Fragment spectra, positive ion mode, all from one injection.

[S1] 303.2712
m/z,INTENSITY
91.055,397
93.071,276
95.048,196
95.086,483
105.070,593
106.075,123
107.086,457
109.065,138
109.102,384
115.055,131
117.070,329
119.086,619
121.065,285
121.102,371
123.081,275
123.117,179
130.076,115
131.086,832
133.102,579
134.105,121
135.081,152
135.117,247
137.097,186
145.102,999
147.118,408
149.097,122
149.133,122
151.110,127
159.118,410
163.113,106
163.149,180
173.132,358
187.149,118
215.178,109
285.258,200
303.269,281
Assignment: Small ions: 95.086 C7H11+, 91.055 C7H7+. Often a marker: 91.055 (benzyl or tropylium); isomers are possible. It comes off at 715 s.

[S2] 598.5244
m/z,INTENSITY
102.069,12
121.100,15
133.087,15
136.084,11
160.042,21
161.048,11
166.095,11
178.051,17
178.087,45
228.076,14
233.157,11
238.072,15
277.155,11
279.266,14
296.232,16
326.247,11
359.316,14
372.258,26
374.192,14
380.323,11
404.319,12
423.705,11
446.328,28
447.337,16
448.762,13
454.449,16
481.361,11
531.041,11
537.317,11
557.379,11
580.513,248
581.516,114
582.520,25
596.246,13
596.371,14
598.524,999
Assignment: Mass differences fit H2O to 580.513. Small ions: 121.100 C9H13+. It comes off at 723 s.

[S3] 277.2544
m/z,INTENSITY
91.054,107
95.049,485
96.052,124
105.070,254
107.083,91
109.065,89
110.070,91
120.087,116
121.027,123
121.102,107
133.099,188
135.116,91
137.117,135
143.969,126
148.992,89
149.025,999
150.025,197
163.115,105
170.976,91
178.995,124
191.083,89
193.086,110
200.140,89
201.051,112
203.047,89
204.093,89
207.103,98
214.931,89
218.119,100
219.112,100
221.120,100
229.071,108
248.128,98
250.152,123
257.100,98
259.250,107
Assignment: Small ions: 109.065 C7H9O+, 91.054 C7H7+. It comes off at 718 s.

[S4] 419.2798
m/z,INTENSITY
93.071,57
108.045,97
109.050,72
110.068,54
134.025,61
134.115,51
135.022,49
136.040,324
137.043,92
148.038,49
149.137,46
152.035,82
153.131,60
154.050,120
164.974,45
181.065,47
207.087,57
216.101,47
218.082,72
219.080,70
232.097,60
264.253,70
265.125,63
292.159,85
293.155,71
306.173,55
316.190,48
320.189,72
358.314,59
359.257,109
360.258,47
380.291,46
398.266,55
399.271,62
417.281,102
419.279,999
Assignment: Mass differences fit HF to 399.271, C2H4O2 to 359.257. Small ions: 108.045 C6H6NO+. It comes off at 708 s.

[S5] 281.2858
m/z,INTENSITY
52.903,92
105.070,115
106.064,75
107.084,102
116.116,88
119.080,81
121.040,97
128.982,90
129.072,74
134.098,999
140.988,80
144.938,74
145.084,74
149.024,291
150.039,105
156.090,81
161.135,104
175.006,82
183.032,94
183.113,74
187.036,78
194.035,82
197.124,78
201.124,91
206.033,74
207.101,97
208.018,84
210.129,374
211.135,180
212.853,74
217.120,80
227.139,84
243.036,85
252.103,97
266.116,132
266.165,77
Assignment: No confident match or formula. It comes off at 734 s.

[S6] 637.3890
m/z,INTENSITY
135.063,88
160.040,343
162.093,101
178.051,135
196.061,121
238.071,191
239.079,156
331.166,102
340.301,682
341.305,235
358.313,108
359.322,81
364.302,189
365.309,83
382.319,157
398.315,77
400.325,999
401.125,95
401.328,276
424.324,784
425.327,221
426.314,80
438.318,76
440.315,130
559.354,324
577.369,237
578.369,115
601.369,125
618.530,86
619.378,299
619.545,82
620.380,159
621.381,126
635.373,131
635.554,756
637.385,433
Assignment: Mass differences fit H2O to 619.378, 2 H2O to 601.369, C2H4O2 to 577.369. It comes off at 721 s.

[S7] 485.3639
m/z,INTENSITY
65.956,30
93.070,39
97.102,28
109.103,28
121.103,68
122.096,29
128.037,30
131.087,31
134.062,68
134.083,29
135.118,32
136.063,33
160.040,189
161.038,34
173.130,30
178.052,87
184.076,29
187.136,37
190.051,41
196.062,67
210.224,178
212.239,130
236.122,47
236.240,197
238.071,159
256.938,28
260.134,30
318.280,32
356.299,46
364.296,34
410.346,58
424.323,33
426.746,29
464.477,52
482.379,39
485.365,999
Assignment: Small ions: 122.096 C8H12N+, 93.070 C7H9+. It comes off at 725 s.

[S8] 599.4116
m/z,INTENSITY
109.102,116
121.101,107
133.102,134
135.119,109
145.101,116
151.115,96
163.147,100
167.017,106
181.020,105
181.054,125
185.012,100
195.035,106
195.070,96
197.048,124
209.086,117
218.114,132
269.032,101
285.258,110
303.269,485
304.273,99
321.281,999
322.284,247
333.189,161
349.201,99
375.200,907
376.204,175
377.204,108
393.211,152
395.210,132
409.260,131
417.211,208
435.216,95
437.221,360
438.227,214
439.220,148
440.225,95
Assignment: Small ions: 163.147 C12H19+, 145.101 C11H13+, 121.101 C9H13+, 109.102 C8H13+. It comes off at 716 s.

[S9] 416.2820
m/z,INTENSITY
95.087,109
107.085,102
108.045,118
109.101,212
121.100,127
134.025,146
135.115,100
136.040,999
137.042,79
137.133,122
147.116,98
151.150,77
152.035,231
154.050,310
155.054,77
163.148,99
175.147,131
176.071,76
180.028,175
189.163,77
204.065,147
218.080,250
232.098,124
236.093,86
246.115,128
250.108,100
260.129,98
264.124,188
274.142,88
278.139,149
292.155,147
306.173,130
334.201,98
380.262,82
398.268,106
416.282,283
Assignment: Likely formula C25H37NO4 ([M+H]+, ion C25H38NO4+). It comes off at 708 s.
Peaks:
m/z 107.085 C8H11+
m/z 109.101 C8H13+
m/z 121.100 C9H13+
m/z 135.115 C10H15+
m/z 136.040 C7H6NO2+
m/z 137.133 C10H17+
m/z 147.116 C11H15+
m/z 154.050 C7H8NO3+
m/z 163.148 C12H19+
m/z 175.147 C13H19+
m/z 180.028 C8H6NO4+
m/z 189.163 C14H21+
m/z 204.065 C11H10NO3+
m/z 218.080 C12H12NO3+
m/z 250.108 C13H16NO4+
m/z 260.129 C15H18NO3+
m/z 274.142 C16H20NO3+
m/z 278.139 C15H20NO4+
m/z 334.201 C19H28NO4+ (C6H10 lost)
m/z 398.268 C25H36NO3+ (H2O lost)
m/z 416.282 precursor

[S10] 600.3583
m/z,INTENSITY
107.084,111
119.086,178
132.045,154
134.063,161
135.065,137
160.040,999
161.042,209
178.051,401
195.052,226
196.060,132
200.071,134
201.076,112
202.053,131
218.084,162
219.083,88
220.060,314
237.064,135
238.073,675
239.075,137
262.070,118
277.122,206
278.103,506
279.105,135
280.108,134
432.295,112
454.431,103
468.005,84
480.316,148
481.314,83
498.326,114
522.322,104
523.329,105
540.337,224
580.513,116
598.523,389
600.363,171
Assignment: Mass differences fit C2H4O2 to 540.337. Small ions: 119.086 C9H11+. It comes off at 729 s.

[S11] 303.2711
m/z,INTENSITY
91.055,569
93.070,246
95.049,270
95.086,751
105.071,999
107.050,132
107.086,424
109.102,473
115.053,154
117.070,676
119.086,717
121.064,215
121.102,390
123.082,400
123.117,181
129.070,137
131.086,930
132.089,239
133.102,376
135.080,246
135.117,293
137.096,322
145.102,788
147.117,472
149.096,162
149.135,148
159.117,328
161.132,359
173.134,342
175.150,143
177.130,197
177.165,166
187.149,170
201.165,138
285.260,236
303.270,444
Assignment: Mass differences fit H2O to 285.260. Small ions: 95.086 C7H11+, 95.049 C6H7O+, 93.070 C7H9+, 91.055 C7H7+. Often a marker: 91.055 (benzyl or tropylium); isomers are possible. It comes off at 717 s.

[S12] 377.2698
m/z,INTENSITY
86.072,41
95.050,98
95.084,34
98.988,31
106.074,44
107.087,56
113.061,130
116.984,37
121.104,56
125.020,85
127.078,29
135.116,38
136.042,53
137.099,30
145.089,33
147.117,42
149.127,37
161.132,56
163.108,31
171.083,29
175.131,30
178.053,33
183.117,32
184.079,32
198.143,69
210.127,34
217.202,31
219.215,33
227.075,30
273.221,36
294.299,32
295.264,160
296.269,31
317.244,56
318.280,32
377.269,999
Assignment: Small ions: 161.132 C12H17+, 149.127 C6H17N2O2+, 147.117 C11H15+, 135.116 C10H15+. It comes off at 722 s.

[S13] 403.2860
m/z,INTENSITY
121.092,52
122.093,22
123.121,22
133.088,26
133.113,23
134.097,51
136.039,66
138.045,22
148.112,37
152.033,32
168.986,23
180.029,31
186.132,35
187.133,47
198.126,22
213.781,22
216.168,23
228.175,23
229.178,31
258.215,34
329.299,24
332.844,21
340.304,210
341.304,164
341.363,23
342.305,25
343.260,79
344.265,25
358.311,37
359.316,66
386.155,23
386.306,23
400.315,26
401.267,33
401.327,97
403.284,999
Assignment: Small ions: 148.112 C10H14N+, 134.097 C9H12N+. It comes off at 711 s.

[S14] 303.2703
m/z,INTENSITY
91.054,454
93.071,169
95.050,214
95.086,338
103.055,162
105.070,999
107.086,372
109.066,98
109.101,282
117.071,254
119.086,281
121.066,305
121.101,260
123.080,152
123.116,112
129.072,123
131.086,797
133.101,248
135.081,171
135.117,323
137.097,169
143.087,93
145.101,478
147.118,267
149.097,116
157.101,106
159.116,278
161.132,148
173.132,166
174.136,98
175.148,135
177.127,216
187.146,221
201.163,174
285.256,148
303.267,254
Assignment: Small ions: 145.101 C11H13+, 135.117 C10H15+, 135.081 C9H11O+, 131.086 C10H11+, 109.101 C8H13+, 107.086 C8H11+, 105.070 C8H9+, 103.055 C8H7+, 95.050 C6H7O+, 91.054 C7H7+. Often a marker: 91.054 (benzyl or tropylium); isomers are possible. It comes off at 711 s.

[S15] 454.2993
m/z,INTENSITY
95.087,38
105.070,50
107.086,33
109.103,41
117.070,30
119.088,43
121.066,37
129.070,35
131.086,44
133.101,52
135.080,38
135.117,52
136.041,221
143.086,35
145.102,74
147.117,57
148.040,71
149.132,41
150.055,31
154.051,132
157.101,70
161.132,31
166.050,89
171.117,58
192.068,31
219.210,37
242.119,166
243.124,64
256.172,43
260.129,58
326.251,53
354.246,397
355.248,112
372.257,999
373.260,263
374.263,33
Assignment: Small ions: 171.117 C13H15+, 157.101 C12H13+, 147.117 C11H15+, 135.117 C10H15+, 133.101 C10H13+. It comes off at 726 s.

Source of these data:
Listed for the study as a whole: Homo sapiens, Rattus norvegicus
MS platform: maXis
Preparation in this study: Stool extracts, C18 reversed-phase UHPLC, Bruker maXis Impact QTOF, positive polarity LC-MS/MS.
Material: stool
Method: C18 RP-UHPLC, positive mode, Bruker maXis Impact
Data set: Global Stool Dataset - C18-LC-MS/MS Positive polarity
